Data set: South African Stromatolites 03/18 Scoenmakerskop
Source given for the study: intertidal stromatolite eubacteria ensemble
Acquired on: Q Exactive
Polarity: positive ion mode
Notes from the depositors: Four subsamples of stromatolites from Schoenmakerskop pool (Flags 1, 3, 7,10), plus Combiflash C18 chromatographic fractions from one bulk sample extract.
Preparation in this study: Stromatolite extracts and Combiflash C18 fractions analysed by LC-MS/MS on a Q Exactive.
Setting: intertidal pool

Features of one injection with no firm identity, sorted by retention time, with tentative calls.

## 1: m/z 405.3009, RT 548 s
strong (>30%): 85.1013 [C6H13+] 149.0235 [C8H5O3+]
medium (5-30%): 167.0343 [C8H7O4+] 184.8893
weak (<5%): 205.0069
Identity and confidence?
Likely formula C25H40O4 ([M+H]+, ion C25H41O4+). Class: Benzene and substituted derivatives.
Chance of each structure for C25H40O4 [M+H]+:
- 2-(14-methylhexadecoxycarbonyl)benzoic acid, CCC(C)CCCCCCCCCCCCCOC(=O)c1ccccc1C(=O)O, p=0.13
- 2-(15-methylhexadecoxycarbonyl)benzoic acid, CC(C)CCCCCCCCCCCCCCOC(=O)c1ccccc1C(=O)O, p=0.09
- CCCCCCCCCCCOC(=O)c1ccccc1C(=O)OC(C)C(C)(C)C, p=0.06
- 2-O-(4-methylpentyl) 1-O-undecyl benzene-1,2-dicarboxylate, CCCCCCCCCCCOC(=O)c1ccccc1C(=O)OCCCC(C)C, p=0.05
- 2-O-(2-ethylhexyl) 1-O-nonyl benzene-1,2-dicarboxylate, CCCCCCCCCOC(=O)c1ccccc1C(=O)OCC(CC)CCCC, p=0.05
- other, p=0.62

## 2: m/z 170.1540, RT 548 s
strong (>30%): 128.1434 [C8H18N+ (C2H2O lost)] 170.1540 [C10H20NO+ (precursor)]
medium (5-30%): 111.1170 [C8H15+ (C2H5NO lost)]
weak (<5%): 98.8568 128.9533 131.9253
Best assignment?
Likely formula C10H19NO ([M+H]+, ion C10H20NO+).
Chance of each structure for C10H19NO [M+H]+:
- 1-(azonan-1-yl)ethanone, CC(=O)N1CCCCCCCC1, p=0.12
- other, p=0.88

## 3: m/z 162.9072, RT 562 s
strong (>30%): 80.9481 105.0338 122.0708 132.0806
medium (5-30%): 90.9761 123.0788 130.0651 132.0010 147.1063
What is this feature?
Unassigned.

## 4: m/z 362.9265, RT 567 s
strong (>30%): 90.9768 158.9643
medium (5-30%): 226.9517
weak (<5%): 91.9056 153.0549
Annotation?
Reads as inorganic or metal-containing ion.

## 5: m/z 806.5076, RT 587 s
strong (>30%): 152.0068 [C3H3N3NaO3+] 219.1747 [C15H23O+] 370.1747 806.5081 [C48H69N3NaO6+ (precursor)]
medium (5-30%): 241.1574 [C15H22NaO+] 588.3434
weak (<5%): 82.0920 91.9016 91.9070 232.8581 431.3308 547.4812
What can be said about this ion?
Tentatively Irganox 3114, CC(C)(C)c1cc(Cn2c(=O)n(Cc3cc(C(C)(C)C)c(O)c(C(C)(C)C)c3)c(=O)n(Cc3cc(C(C)(C)C)c(O)c(C(C)(C)C)c3)c2=O)cc(C(C)(C)C)c1O (C48H69N3O6, [M+Na]+). Class: Benzene and substituted derivatives.
Chance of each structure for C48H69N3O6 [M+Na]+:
- Irganox 3114, CC(C)(C)c1cc(Cn2c(=O)n(Cc3cc(C(C)(C)C)c(O)c(C(C)(C)C)c3)c(=O)n(Cc3cc(C(C)(C)C)c(O)c(C(C)(C)C)c3)c2=O)cc(C(C)(C)C)c1O, p=0.68
- other, p=0.32

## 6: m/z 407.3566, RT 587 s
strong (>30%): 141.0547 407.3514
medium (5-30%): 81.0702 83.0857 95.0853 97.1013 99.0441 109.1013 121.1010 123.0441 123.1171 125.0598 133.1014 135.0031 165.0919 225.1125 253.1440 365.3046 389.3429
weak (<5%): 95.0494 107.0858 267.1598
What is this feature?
Fragments with one fitting formula: 165.0919 C10H13O2+, 133.1014 C10H13+, 123.1171 C9H15+, 121.1010 C9H13+, 109.1013 C8H13+, 97.1013 C7H13+, 95.0853 C7H11+, 83.0857 C6H11+, 81.0702 C6H9+.

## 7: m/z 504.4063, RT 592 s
strong (>30%): 135.0806 [C9H11O+] 151.0756 [C9H11O2+] 153.0912 [C9H13O2+] 231.1382 [C15H19O2+]
medium (5-30%): 81.0700 [C6H9+] 85.0648 [C5H9O+] 93.0700 [C7H9+] 95.0856 [C7H11+] 111.1166 [C8H15+] 137.0598 [C8H9O2+] 139.0755 [C8H11O2+] 175.0753 [C11H11O2+] 189.0908 [C12H13O2+] 213.1270 [C15H17O+] 219.2106 [C16H27+] 237.2216 [C16H29O+] 389.3054 [C25H41O3+ (C6H13NO lost)]
weak (<5%): 83.0859 [C6H11+] 85.1014 [C6H13+] 97.1012 [C7H13+] 175.1120 469.3670 [C31H49O3+ (H2O + NH3 lost)]
Annotation?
Likely formula C31H50O4 ([M+NH4]+, ion C31H54NO4+).

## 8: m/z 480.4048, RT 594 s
strong (>30%): 177.0911 [C11H13O2+] 445.3677 [C29H49O3+ (H2O + NH3 lost)]
medium (5-30%): 81.0702 [C6H9+] 83.0857 [C6H11+] 85.1013 [C6H13+] 95.0855 [C7H11+] 97.1012 [C7H13+] 109.1012 [C8H13+] 111.1169 [C8H15+] 123.1169 [C9H15+] 125.0597 [C7H9O2+] 127.0389 [C6H7O3+] 137.0597 [C8H9O2+] 139.0753 [C8H11O2+] 165.0548 [C9H9O3+] 167.0703 [C9H11O3+] 179.0704 [C10H11O3+] 399.3629 [C28H47O+ (CH7NO3 lost)] 403.3573 [C27H47O2+ (C2H7NO2 lost)] 417.3726 [C28H49O2+ (CH5NO2 lost)] 427.3578 [C29H47O2+ (2 H2O + NH3 lost)] 463.3780 [C29H51O4+ (NH3 lost)]
Annotation?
The ion is C29H54NO4+. This scan alone may not settle the call.

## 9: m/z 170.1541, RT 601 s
strong (>30%): 128.1434 [C8H18N+ (C2H2O lost)] 170.1540 [C10H20NO+ (precursor)]
medium (5-30%): 111.1169 [C8H15+ (C2H5NO lost)]
weak (<5%): 91.9108 100.0758 111.0916 131.9194 139.8829
What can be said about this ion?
Likely formula C10H19NO ([M+H]+, ion C10H20NO+).

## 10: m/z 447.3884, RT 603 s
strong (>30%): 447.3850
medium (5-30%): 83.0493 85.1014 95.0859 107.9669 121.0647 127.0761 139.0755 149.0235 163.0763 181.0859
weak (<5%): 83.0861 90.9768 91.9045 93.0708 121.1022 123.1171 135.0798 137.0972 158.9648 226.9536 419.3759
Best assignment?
Fragments with one fitting formula: 127.0761 C7H11O2+, 123.1171 C9H15+, 95.0859 C7H11+, 93.0708 C7H9+, 85.1014 C6H13+, 83.0861 C6H11+, 83.0493 C5H7O+.

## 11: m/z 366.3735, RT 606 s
strong (>30%): 83.0858 [C6H11+] 95.0856 [C7H11+] 97.1013 [C7H13+] 331.3365 [C24H43+ (H2O + NH3 lost)] 349.3471 [C24H45O+ (NH3 lost)] 366.3733 [C24H48NO+ (precursor)]
medium (5-30%): 81.0702 [C6H9+] 85.1013 [C6H13+] 93.0700 [C7H9+] 97.0649 [C6H9O+] 100.0758 [C5H10NO+] 107.0857 [C8H11+] 109.1012 [C8H13+] 111.0805 [C7H11O+] 111.1169 [C8H15+] 114.0916 [C6H12NO+] 121.1014 [C9H13+] 123.1169 [C9H15+] 135.1172 [C10H15+] 149.1326 [C11H17+] 163.1483 [C12H19+] 184.8896
Best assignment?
Likely formula C24H47NO ([M+H]+, ion C24H48NO+). Class: Fatty Acyls.

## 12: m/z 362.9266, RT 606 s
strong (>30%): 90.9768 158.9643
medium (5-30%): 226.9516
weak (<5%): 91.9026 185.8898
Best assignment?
Reads as inorganic or metal-containing ion.

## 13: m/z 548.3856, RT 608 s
strong (>30%): 307.1097 [C16H20O4P+] 363.1724 [C20H28O4P+ (C12H27N lost)] 419.2350 [C24H36O4P+ (C8H19N lost)] 475.2975 [C28H44O4P+ (C4H11N lost)]
medium (5-30%): 251.0468 [C12H12O4P+]
weak (<5%): 340.4059 397.8796 548.3821 [C32H55NO4P+ (precursor)]
Which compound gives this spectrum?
Likely formula C32H51O4P ([M+NH4]+, ion C32H55NO4P+).
Chance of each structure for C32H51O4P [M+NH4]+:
- CCCCOP(=O)(Oc1ccc(C(C)(C)C)cc1C(C)(C)C)Oc1ccc(C(C)(C)C)cc1C(C)(C)C (in silico), p=0.13
- other, p=0.87

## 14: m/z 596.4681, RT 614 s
strong (>30%): 81.0701 [C6H9+] 95.0857 [C7H11+] 151.0757 [C9H11O2+] 153.0913 [C9H13O2+] 173.0966 [C12H13O+] 177.0913 [C11H13O2+] 191.1067 [C12H15O2+] 203.1064 [C13H15O2+]
medium (5-30%): 79.0546 [C6H7+] 93.0702 [C7H9+] 107.0856 [C8H11+] 109.1013 [C8H13+] 135.0805 [C9H11O+] 135.1171 [C10H15+] 149.1331 [C11H17+] 161.1325 [C12H17+] 185.0963 [C13H13O+] 187.1123 [C13H15O+] 189.0910 [C12H13O2+] 205.1228 [C13H17O2+] 299.2017 [C20H27O2+] 413.3054 [C27H41O3+ (C11H21NO lost)]
Best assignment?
Ion formula probably C38H62NO4+.

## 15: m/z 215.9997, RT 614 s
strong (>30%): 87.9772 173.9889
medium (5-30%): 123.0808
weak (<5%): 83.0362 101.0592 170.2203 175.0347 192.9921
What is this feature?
Neutral losses: C2H2O to 173.9889.

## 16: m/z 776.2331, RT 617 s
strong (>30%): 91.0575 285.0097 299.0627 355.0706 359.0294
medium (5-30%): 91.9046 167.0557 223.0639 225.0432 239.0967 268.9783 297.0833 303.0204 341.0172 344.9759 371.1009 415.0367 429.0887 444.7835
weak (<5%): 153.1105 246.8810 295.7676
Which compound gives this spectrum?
Reads as siloxane background ion.

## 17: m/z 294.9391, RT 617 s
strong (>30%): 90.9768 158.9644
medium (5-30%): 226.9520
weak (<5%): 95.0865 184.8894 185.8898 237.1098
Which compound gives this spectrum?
Reads as inorganic or metal-containing ion.

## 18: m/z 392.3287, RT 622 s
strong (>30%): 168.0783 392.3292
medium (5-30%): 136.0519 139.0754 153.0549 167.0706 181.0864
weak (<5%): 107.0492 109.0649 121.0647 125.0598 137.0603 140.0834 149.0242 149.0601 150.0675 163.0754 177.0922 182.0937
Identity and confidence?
Fragments with one fitting formula: 153.0549 C8H9O3+. Ranked ion formulas (unconfirmed): C21H47NO3P+ (score 0.17, explains 100%).

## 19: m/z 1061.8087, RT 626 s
strong (>30%): 105.0006 [C3H5O2S+]
medium (5-30%): 85.1014 [C6H13+] 97.1013 [C7H13+] 111.1170 [C8H15+] 123.0111 [C3H7O3S+] 273.1886 [C15H29O2S+] 291.1992 [C15H31O3S+] 345.2099 [C18H33O4S+] 531.4083
weak (<5%): 77.0059 [C2H5OS+] 83.0857 89.0059 99.1170 107.0162 113.1326 125.1326 159.0113 169.1954 177.0219
What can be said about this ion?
Ion formula probably C60H117O10S2+.
Chance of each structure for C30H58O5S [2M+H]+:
- Didodecyl 3,3'-sulphinylbispropionate, CCCCCCCCCCCCOC(=O)CC[S+]([O-])CCC(=O)OCCCCCCCCCCCC, p=0.30
- other, p=0.70

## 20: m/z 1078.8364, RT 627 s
strong (>30%): 105.0007 [C3H5O2S+] 531.4084
medium (5-30%): 85.1014 [C6H13+] 97.1014 [C7H13+] 111.1168 [C8H15+] 123.0112 [C3H7O3S+] 273.1888 [C15H29O2S+] 291.1982 [C15H31O3S+] 345.2102 [C18H33O4S+]
weak (<5%): 77.0059 83.0858 [C6H11+] 89.0053 99.1172 109.8971 113.1325 159.0108 260.3015 268.2552 513.4006 602.6387 879.9874
Annotation?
Tentatively CCCCCCCCCCCCOC(=O)CCSCCC(=O)OCCCCCCC(O)CCCCC or a related isomer (C30H58O5S, [2M+NH4]+). Another ion of the same compound would help confirm this.

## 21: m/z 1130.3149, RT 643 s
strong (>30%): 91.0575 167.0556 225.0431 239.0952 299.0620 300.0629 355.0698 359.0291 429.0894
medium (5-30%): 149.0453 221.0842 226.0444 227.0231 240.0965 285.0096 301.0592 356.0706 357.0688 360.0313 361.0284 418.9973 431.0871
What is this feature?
Reads as siloxane background ion.

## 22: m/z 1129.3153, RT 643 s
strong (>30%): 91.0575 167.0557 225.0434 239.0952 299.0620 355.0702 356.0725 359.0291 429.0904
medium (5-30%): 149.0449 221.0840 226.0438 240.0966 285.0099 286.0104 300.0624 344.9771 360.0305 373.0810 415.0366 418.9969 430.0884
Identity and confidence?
Reads as siloxane background ion.
